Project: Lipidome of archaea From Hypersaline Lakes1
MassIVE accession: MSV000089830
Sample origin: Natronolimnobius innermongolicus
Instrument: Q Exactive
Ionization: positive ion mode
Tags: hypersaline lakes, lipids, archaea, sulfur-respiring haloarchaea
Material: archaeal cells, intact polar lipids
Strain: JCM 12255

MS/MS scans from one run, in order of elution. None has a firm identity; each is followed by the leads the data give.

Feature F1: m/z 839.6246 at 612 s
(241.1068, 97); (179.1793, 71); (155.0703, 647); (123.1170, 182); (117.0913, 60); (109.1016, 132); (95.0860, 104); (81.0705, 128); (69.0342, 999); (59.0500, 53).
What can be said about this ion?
Low-mass fragments fit 123.1170 C9H15+, 109.1016 C8H13+, 95.0860 C7H11+, 81.0705 C6H9+, 69.0342 C4H5O+.

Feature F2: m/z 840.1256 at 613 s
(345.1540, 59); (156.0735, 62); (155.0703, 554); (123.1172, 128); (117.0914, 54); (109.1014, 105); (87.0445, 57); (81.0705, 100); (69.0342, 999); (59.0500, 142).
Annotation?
Low-mass fragments fit 123.1172 C9H15+, 109.1014 C8H13+, 87.0445 C4H7O2+, 81.0705 C6H9+, 69.0342 C4H5O+.

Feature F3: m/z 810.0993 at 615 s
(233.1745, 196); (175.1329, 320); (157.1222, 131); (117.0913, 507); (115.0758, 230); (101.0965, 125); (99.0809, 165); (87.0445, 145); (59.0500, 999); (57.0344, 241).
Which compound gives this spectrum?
Low-mass fragments fit 117.0913 C6H13O2+, 115.0758 C6H11O2+, 101.0965 C6H13O+, 99.0809 C6H11O+, 87.0445 C4H7O2+.

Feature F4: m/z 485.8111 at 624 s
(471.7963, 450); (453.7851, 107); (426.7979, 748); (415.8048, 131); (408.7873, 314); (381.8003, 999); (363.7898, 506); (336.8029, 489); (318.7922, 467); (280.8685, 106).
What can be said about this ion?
Reads as inorganic or metal-containing ion. (p = 0.80)

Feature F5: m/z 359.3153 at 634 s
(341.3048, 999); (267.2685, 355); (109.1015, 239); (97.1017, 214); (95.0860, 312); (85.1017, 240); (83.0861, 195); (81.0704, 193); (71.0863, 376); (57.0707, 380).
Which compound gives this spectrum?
Probably MG 18:0, C21H42O4, as [M+H]+. (p = 0.75)

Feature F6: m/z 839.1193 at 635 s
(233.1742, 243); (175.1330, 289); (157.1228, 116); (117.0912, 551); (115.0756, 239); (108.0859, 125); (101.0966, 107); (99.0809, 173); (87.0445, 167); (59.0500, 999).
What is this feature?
Low-mass fragments fit 117.0912 C6H13O2+, 115.0756 C6H11O2+, 99.0809 C6H11O+, 87.0445 C4H7O2+, 59.0500 C3H7O+.

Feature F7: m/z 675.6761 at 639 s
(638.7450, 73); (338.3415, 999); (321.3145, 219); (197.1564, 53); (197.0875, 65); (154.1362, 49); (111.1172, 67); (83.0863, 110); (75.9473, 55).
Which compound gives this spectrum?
The ion at 338.3415 would be the monomer if this is a proton-bound dimer. Low-mass fragments fit 111.1172 C8H15+, 83.0863 C6H11+.

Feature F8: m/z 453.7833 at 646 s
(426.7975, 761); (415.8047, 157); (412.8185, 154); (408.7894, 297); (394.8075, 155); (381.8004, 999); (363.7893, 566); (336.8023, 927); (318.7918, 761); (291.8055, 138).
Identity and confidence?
Reads as inorganic or metal-containing ion. (p = 0.80)

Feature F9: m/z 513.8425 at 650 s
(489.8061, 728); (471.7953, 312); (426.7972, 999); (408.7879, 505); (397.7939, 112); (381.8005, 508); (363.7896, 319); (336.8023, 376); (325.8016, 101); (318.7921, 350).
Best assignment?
Reads as inorganic or metal-containing ion. (p = 0.80)

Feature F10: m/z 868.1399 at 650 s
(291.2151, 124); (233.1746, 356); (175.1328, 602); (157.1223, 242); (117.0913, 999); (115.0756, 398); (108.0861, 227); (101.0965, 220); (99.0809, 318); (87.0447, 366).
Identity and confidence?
Low-mass fragments fit 117.0913 C6H13O2+, 115.0756 C6H11O2+, 101.0965 C6H13O+, 99.0809 C6H11O+, 87.0447 C4H7O2+.

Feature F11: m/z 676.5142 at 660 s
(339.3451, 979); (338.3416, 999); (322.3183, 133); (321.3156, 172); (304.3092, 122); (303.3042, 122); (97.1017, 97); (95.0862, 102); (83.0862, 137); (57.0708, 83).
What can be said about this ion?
Low-mass fragments fit 97.1017 C7H13+, 95.0862 C7H11+, 83.0862 C6H11+.

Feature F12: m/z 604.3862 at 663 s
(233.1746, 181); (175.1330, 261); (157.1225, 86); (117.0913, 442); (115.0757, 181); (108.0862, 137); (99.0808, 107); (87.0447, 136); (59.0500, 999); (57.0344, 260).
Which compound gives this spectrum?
Tentative composition C34H54NO8+. (p = 0.51)

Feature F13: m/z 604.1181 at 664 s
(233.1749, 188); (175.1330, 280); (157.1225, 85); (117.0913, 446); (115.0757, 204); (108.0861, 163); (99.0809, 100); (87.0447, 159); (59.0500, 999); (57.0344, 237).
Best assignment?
Low-mass fragments fit 117.0913 C6H13O2+, 115.0757 C6H11O2+, 99.0809 C6H11O+, 87.0447 C4H7O2+.

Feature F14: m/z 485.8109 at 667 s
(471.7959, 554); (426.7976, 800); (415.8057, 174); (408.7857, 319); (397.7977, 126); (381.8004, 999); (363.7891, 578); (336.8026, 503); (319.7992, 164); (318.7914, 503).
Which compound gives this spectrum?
Reads as inorganic or metal-containing ion. (p = 0.80)

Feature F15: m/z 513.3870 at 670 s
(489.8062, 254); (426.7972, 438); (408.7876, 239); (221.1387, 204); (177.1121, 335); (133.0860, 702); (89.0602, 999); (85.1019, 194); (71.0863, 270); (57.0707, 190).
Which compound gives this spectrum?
Low-mass fragments fit 89.0602 C4H9O2+, 85.1019 C6H13+, 71.0863 C5H11+. Possible markers: 89.0602 (polyethylene glycol unit).

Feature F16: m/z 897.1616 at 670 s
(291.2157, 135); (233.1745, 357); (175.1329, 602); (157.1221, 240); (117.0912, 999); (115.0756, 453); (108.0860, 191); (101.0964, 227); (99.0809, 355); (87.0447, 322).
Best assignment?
Low-mass fragments fit 117.0912 C6H13O2+, 115.0756 C6H11O2+, 101.0964 C6H13O+, 99.0809 C6H11O+, 87.0447 C4H7O2+.

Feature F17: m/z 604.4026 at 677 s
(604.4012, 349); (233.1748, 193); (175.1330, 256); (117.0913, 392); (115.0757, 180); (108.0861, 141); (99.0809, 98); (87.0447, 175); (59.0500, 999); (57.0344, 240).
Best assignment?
Low-mass fragments fit 117.0913 C6H13O2+, 115.0757 C6H11O2+, 99.0809 C6H11O+, 87.0447 C4H7O2+.

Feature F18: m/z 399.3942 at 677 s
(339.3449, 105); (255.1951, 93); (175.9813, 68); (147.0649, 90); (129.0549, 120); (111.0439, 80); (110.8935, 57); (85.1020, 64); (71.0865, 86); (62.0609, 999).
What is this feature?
Candidate ion formulas, none certain: C24H51N2O2+, score 0.11. Low-mass fragments fit 129.0549 C6H9O3+, 85.1020 C6H13+, 62.0609 C2H8NO+.

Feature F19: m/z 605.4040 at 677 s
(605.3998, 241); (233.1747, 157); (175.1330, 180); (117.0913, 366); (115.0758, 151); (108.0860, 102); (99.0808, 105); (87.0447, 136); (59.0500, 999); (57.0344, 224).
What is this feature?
Low-mass fragments fit 117.0913 C6H13O2+, 115.0758 C6H11O2+, 99.0808 C6H11O+, 87.0447 C4H7O2+.

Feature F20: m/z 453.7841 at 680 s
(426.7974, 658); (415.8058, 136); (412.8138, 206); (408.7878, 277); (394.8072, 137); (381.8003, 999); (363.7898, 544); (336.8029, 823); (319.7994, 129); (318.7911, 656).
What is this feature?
Reads as inorganic or metal-containing ion. (p = 0.80)

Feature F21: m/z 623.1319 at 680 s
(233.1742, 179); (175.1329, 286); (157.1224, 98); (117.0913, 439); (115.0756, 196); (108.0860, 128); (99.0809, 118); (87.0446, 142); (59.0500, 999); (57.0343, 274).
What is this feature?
Low-mass fragments fit 117.0913 C6H13O2+, 115.0756 C6H11O2+, 99.0809 C6H11O+, 87.0446 C4H7O2+.

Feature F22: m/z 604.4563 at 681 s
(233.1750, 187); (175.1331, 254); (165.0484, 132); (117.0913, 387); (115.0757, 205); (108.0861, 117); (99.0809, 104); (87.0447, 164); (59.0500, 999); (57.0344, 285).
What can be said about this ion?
Low-mass fragments fit 117.0913 C6H13O2+, 115.0757 C6H11O2+, 99.0809 C6H11O+, 87.0447 C4H7O2+.

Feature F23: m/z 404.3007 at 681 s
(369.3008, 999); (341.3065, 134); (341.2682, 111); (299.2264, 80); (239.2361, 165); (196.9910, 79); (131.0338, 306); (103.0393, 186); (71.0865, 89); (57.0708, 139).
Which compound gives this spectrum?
Low-mass fragments fit 103.0393 C4H7O3+.

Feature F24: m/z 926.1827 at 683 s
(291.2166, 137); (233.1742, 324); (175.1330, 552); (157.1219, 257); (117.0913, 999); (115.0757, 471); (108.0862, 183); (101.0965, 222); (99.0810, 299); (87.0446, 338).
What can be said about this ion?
Low-mass fragments fit 117.0913 C6H13O2+, 115.0757 C6H11O2+, 101.0965 C6H13O+, 99.0810 C6H11O+, 87.0446 C4H7O2+.

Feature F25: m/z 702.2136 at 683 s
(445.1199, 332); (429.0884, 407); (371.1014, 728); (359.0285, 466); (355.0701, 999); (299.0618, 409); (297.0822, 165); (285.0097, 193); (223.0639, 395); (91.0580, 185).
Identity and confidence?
Reads as siloxane background ion. (p = 0.95)

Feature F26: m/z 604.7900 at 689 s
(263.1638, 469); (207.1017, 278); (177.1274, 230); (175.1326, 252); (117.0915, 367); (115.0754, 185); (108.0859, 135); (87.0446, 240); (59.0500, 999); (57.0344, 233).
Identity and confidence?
Low-mass fragments fit 117.0915 C6H13O2+, 87.0446 C4H7O2+, 59.0500 C3H7O+.

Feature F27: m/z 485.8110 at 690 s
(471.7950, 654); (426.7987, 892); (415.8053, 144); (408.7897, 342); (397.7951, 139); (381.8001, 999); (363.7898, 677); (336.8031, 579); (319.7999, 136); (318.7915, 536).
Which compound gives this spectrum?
Reads as inorganic or metal-containing ion. (p = 0.80)

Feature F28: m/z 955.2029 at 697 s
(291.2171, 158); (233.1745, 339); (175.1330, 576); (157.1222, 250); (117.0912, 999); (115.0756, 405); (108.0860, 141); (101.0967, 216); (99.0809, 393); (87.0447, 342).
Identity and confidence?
Low-mass fragments fit 117.0912 C6H13O2+, 115.0756 C6H11O2+, 101.0967 C6H13O+, 99.0809 C6H11O+, 87.0447 C4H7O2+.

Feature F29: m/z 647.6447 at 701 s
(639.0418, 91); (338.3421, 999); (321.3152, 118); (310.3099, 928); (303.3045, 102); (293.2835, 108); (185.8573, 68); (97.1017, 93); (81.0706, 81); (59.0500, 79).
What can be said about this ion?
Low-mass fragments fit 97.1017 C7H13+, 81.0706 C6H9+.

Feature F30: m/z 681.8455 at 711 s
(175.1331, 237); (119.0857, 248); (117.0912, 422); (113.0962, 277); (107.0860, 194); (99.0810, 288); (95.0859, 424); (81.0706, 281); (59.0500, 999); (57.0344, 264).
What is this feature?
Low-mass fragments fit 117.0912 C6H13O2+, 113.0962 C7H13O+, 99.0810 C6H11O+, 95.0859 C7H11+, 81.0706 C6H9+.

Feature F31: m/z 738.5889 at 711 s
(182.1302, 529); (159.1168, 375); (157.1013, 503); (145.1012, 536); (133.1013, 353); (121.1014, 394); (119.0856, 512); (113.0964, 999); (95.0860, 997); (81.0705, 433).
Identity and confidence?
Low-mass fragments fit 121.1014 C9H13+, 119.0856 C9H11+, 113.0964 C7H13O+, 95.0860 C7H11+, 81.0705 C6H9+.

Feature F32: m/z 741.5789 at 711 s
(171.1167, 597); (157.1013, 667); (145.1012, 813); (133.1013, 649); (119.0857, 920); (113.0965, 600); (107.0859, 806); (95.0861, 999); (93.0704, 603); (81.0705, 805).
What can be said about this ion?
Low-mass fragments fit 133.1013 C10H13+, 119.0857 C9H11+, 107.0859 C8H11+, 95.0861 C7H11+, 81.0705 C6H9+.

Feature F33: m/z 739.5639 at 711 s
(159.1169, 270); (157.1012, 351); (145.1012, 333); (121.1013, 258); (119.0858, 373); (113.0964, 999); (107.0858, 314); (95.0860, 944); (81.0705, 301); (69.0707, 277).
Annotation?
Low-mass fragments fit 119.0858 C9H11+, 113.0964 C7H13O+, 107.0858 C8H11+, 95.0860 C7H11+, 81.0705 C6H9+.

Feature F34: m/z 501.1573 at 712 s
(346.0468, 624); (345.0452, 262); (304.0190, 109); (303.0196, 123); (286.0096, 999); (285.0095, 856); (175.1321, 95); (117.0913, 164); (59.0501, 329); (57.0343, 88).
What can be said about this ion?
Low-mass fragments fit 117.0913 C6H13O2+, 57.0343 C3H5O+.
